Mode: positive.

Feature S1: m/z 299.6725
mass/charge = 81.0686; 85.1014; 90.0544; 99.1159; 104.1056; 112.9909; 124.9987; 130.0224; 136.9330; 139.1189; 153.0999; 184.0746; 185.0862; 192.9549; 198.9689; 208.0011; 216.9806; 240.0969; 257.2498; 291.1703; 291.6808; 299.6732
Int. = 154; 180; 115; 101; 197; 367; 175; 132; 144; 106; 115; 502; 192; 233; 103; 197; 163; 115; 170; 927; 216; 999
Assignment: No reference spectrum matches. Formula: undetermined. By mass alone: 90.0544 C3H8NO2+, 85.1014 C6H13+. Eluted at 8.7 min.

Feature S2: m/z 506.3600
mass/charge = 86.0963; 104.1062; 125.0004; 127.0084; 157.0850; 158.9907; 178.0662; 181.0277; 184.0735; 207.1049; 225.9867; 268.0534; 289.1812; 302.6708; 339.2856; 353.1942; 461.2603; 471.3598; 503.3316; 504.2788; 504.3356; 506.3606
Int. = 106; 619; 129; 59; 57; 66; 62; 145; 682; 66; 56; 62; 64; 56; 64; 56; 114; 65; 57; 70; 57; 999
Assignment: The ion is C26H53NO6P+. (p = 1.00). Eluted at 8.5 min.
Peak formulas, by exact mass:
m/z 86.0963 C5H12N+
m/z 104.1062 C5H14NO+
m/z 125.0004 C2H6O4P+
m/z 157.0850 C8H13O3+
m/z 506.3606 C26H53NO6P+ precursor

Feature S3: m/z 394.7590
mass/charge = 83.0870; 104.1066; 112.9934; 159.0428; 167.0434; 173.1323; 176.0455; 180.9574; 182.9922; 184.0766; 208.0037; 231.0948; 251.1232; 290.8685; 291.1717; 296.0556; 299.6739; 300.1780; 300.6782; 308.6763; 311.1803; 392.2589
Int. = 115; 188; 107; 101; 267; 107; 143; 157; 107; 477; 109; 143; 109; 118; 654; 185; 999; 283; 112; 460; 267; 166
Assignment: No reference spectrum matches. Formula: undetermined. By mass alone: 173.1323 C13H17+, 104.1066 C5H14NO+. Commonly read as 104.1066 (choline), though other structures fit. Eluted at 8.7 min.

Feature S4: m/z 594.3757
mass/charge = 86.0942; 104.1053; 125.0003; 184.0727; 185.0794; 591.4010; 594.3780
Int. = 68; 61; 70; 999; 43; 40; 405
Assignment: Tentatively the lipid PC 21:1;O (C29H56NO9P, [M+H]+). (p = 0.58). Eluted at 8.4 min.
Peak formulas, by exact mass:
m/z 125.0003 C2H6O4P+
m/z 185.0794 C9H13O4+
m/z 594.3780 C29H57NO9P+ precursor

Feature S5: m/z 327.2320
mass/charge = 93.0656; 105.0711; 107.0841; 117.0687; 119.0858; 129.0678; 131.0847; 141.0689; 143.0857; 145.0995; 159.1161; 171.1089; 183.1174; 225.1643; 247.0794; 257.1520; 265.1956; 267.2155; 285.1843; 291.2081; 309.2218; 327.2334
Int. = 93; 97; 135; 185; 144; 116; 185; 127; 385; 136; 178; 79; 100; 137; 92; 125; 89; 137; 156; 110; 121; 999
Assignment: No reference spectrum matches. Formula: undetermined. Precursor loses H2O to 309.2218, C3H6 to 285.1843. By mass alone: 159.1161 C12H15+, 143.0857 C11H11+, 141.0689 C11H9+, 131.0847 C10H11+, 119.0858 C9H11+. Eluted at 8.5 min.

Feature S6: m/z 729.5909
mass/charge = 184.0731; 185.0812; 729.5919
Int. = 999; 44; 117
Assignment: [M+H]+ of SM 36:2;O2, C41H81N2O6P. A better scan would help confirm this. (p = 0.93). Eluted at 8.6 min.

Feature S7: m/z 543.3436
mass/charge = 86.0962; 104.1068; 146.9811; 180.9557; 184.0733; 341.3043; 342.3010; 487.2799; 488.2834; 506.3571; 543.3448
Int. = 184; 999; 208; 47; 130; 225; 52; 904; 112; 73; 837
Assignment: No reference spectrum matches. Formula: undetermined. Precursor loses C4H8 to 487.2799. By mass alone: 104.1068 C5H14NO+, 86.0962 C5H12N+. Commonly read as 104.1068 (choline), though other structures fit. Eluted at 8.7 min.

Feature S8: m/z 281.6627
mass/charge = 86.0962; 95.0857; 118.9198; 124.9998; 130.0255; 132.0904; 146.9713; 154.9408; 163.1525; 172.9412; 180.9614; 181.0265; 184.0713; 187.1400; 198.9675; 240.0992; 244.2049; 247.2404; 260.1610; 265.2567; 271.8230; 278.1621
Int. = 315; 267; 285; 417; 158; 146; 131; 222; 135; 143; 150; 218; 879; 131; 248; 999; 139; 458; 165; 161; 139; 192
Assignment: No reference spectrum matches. Formula: undetermined. Eluted at 8.6 min.

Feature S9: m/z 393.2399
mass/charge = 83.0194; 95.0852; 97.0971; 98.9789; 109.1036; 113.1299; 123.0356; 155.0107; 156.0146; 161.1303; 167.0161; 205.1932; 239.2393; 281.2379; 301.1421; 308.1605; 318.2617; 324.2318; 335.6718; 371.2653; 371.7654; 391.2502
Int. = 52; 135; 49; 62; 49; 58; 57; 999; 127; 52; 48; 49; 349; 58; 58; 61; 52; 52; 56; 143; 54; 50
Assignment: Best ion formula, uncertain: C19H38O6P+. Likely class: Glycerophospholipids. (p = 0.84). Eluted at 8.6 min.
Peak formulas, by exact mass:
m/z 95.0852 C7H11+
m/z 155.0107 C3H8O5P+

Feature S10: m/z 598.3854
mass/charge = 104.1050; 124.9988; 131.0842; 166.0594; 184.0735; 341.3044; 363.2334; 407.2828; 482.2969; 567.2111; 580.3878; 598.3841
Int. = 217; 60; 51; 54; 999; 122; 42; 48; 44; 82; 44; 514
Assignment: Probably LPC 24:5, C32H56NO7P, as [M+H]+. (p = 0.74). Eluted at 8.5 min.
Peak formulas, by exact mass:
m/z 124.9988 C2H6O4P+
m/z 341.3044 C21H41O3+
m/z 598.3841 C32H57NO7P+ precursor

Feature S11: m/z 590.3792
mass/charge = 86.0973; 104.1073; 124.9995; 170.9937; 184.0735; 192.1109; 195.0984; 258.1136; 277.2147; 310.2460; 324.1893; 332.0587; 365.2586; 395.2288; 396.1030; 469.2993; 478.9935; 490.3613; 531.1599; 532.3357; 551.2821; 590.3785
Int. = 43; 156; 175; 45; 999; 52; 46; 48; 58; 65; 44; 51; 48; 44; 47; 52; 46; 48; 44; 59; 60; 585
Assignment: Tentatively the lipid PC 22:2 (C30H56NO8P, [M+H]+). A better scan would help confirm this. (p = 0.69). Eluted at 8.4 min.
Peak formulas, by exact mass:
m/z 104.1073 C5H14NO+
m/z 124.9995 C2H6O4P+
m/z 277.2147 C18H29O2+
m/z 590.3785 C30H57NO8P+ precursor

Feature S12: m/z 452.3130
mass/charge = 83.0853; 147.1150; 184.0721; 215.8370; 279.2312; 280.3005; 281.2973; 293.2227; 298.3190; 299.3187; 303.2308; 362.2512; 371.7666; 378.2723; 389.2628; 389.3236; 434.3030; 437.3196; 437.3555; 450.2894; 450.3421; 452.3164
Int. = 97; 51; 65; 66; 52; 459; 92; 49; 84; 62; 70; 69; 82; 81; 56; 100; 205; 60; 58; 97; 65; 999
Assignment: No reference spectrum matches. Formula: undetermined. By mass alone: 83.0853 C6H11+. Eluted at 8.4 min.

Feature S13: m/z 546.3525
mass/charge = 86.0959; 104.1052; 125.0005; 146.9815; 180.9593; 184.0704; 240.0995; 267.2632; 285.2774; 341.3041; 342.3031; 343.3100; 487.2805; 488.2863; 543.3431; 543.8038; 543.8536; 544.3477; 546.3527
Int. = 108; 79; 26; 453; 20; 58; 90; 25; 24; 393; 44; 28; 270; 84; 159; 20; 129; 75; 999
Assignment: Probably LPC 18:0, C26H54NO7P, as [M+Na]+. (p = 0.75). Eluted at 8.5 min.
Peak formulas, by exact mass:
m/z 86.0959 C5H12N+
m/z 146.9815 C2H5NaO4P+
m/z 285.2774 C18H37O2+
m/z 341.3041 C21H41O3+
m/z 546.3527 C26H54NNaO7P+ precursor

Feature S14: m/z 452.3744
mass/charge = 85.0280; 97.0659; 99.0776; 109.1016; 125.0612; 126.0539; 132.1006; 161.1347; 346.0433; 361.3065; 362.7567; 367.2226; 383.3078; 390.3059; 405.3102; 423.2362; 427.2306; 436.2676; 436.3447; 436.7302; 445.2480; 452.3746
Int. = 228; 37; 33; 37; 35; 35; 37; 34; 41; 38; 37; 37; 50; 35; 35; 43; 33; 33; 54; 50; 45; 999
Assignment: Best ion formula, uncertain: C27H50NO4+. A better scan would help confirm this. Eluted at 8.6 min.

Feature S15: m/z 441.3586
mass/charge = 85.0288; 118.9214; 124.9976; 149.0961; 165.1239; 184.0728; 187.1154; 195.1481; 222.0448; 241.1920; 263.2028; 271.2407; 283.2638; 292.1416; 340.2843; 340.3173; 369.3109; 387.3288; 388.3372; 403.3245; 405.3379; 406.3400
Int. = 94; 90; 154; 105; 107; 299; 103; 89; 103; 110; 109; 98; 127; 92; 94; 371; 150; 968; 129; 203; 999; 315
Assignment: The ion is C26H49O5+. A better scan would help confirm this. Eluted at 8.8 min.

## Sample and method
Sample origin: Homo sapiens
Instrument: maXis 4G
Preparation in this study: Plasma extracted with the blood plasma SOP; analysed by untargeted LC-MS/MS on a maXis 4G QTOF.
Material: blood plasma
Clinical group: healthy
Title: Nobel twin study blood plasma
Repository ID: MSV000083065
